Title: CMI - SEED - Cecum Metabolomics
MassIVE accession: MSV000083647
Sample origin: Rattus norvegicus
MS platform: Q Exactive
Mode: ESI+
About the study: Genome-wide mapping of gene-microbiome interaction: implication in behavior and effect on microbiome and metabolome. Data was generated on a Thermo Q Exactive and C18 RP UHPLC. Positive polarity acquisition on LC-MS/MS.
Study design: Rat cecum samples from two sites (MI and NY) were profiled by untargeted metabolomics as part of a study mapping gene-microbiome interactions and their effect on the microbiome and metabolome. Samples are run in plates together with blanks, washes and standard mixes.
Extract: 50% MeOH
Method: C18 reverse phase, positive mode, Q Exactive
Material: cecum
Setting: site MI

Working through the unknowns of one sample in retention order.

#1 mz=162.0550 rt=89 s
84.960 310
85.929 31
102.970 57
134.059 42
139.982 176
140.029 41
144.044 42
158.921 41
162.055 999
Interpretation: Mass differences fit H2O to 144.044, CO to 134.059. Tentative composition C9H8NO2+.

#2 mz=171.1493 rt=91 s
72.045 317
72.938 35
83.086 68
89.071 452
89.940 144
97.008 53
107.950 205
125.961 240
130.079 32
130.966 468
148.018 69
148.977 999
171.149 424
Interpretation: Fragments: 89.071 C3H9N2O+, 83.086 C6H11+, 72.045 C3H6NO+. Tentative composition C9H19N2O+. Much of the strong signal is not assigned to this ion.

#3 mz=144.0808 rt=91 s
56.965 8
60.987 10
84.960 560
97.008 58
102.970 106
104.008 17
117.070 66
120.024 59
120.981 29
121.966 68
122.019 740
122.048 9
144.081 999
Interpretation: Tentative composition C10H10N+. This spectrum alone may not be enough to confirm it. Much of the strong signal is not assigned to this ion.

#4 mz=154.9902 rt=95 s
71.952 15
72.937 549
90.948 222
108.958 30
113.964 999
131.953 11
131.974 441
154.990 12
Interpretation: Reads as inorganic or metal-containing ion. (p = 0.80)

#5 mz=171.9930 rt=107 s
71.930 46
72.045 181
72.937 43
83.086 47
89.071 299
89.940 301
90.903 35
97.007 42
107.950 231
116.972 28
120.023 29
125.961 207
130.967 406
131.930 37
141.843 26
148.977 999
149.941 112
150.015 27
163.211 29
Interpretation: Reads as inorganic or metal-containing ion. (p = 0.80)

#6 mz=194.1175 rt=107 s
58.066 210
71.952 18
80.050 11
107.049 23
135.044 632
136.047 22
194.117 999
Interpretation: Mass differences fit C3H9N to 135.044. [M]+ of C11H16NO2; best candidate, uncertain: (4-carboxyphenyl)methyl-trimethylazanium, C[N+](C)(C)Cc1ccc(C(=O)O)cc1. (p = 0.58).
Structure candidates for C11H16NO2 [M]+, most likely first: (4-carboxyphenyl)methyl-trimethylazanium, C[N+](C)(C)Cc1ccc(C(=O)O)cc1, p=0.58; (3-carboxyphenyl)methyl-trimethylazanium, C[N+](C)(C)Cc1cccc(C(=O)O)c1, p=0.06; not listed, p=0.36

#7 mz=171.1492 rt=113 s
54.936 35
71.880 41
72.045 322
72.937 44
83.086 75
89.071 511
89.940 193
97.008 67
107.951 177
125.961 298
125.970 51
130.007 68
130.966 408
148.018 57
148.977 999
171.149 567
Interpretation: Tentative composition C9H19N2O+. Much of the strong signal is not assigned to this ion.

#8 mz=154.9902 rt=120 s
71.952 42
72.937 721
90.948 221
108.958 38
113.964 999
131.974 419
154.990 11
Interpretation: Reads as inorganic or metal-containing ion. (p = 0.80)

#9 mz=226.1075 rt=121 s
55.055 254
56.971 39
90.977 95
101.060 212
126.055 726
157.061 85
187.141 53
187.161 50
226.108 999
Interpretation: Tentative composition C11H16NO4+. (p = 0.63).
Structure candidates for C11H15NO4 [M+H]+, most likely first: 5-(3-hydroxy-2-methyl-4-oxo-1-pyridinyl)pentanoic acid, Cc1c(O)c(=O)ccn1CCCCC(=O)O, p=0.35; not listed, p=0.65

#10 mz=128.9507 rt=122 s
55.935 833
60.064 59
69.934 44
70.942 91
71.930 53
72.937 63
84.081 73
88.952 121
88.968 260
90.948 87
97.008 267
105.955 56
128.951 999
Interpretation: Reads as inorganic or metal-containing ion. (p = 0.80)

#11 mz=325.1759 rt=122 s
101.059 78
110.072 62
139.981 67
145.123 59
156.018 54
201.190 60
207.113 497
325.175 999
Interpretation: Tentative composition C16H25N2O5+. A better scan would help confirm this. (p = 0.74).
Structure candidates for C16H24N2O5 [M+H]+, most likely first: COc1ccnc(N(CCCCC(=O)O)C(=O)OC(C)(C)C)c1, p=0.15; not listed, p=0.85

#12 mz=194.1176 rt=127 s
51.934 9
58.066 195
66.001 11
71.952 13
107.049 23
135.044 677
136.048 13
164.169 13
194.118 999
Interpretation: Mass differences fit C3H9N to 135.044. [M]+ of C11H16NO2; best candidate, uncertain: (4-carboxyphenyl)methyl-trimethylazanium, C[N+](C)(C)Cc1ccc(C(=O)O)cc1. (p = 0.58).
Structure candidates for C11H16NO2 [M]+, most likely first: (4-carboxyphenyl)methyl-trimethylazanium, C[N+](C)(C)Cc1ccc(C(=O)O)cc1, p=0.58; (3-carboxyphenyl)methyl-trimethylazanium, C[N+](C)(C)Cc1cccc(C(=O)O)c1, p=0.06; not listed, p=0.36

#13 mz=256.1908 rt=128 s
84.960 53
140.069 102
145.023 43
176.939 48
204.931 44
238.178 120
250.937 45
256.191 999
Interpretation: Tentative composition C14H26NO3+. A better scan would help confirm this.

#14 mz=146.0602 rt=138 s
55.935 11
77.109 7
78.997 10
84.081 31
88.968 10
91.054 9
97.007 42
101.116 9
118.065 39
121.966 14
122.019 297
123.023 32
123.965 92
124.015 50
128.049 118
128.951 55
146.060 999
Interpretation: Mass differences fit H2O to 128.049, CO to 118.065. Peaks explained: 128.049 C9H6N+, 118.065 C8H8N+. Composition C9H8NO+; not identified further.

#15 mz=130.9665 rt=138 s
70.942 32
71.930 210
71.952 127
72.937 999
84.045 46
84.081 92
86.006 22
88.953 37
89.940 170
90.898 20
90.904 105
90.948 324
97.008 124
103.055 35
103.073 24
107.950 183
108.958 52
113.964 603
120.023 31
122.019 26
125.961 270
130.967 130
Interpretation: Reads as inorganic or metal-containing ion. (p = 0.80)

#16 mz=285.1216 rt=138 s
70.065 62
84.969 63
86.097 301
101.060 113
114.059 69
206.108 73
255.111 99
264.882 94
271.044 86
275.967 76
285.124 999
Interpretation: Mass differences fit CH2O to 255.111. Fragments with one fitting formula: 101.060 C5H9O2+, 86.097 C5H12N+, 70.065 C4H8N+. Often a marker: 86.097 (leucine or isoleucine immonium), 70.065 (proline immonium); isomers are possible.

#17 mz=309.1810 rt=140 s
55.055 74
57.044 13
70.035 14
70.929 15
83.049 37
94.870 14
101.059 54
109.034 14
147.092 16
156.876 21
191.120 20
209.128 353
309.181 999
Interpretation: Fragments: 209.128 C11H17N2O2+, 147.092 C9H11N2+, 101.059 C5H9O2+, 83.049 C5H7O+, 55.055 C4H7+. Tentative composition C16H25N2O4+. (p = 0.58)

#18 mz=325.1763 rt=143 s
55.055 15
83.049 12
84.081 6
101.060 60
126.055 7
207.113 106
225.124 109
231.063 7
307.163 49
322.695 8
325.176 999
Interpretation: Tentative composition C16H25N2O5+. A better scan would help confirm this. (p = 0.77)

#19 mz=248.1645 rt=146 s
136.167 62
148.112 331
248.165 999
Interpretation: Composition C15H22NO2+; not identified further. A better scan would help confirm this. (p = 0.97)

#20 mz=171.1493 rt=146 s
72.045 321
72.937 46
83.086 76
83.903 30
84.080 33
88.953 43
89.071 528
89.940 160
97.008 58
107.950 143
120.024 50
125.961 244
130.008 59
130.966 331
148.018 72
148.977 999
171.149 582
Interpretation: Tentative composition C9H19N2O+. Much of the strong signal is not assigned to this ion.

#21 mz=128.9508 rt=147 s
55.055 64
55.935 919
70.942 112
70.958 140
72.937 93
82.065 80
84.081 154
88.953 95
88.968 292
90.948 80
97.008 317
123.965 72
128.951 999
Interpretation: Reads as inorganic or metal-containing ion. (p = 0.80)

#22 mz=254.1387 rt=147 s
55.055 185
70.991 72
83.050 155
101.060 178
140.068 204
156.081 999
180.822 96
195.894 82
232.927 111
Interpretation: Peaks explained: 156.081 C11H10N+, 55.055 C4H7+. Tentative composition C13H20NO4+. (p = 0.66)
